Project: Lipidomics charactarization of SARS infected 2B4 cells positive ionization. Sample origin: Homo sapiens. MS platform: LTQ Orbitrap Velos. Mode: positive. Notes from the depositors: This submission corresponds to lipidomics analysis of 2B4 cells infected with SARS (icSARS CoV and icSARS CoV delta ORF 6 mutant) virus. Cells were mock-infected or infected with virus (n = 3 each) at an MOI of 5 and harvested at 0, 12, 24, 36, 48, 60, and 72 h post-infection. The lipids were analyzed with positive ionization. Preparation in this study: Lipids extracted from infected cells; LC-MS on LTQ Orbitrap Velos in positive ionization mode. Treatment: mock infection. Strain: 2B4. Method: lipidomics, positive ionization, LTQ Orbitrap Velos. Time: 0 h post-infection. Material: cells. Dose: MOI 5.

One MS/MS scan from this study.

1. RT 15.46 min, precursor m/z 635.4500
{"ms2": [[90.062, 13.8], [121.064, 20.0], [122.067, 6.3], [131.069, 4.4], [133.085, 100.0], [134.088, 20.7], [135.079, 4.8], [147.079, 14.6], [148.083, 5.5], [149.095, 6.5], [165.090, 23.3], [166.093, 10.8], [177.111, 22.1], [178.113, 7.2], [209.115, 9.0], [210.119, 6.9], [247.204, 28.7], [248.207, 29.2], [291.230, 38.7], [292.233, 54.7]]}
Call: [M+NH4]+ of C33H60O10; a weak lead is Nonoxynol-9, CCCCCCCCCc1ccc(OCCOCCOCCOCCOCCOCCOCCOCCOCCO)cc1 or something close to it. The selected precursor is its M+1 isotope peak. Estimated probability 0.52.
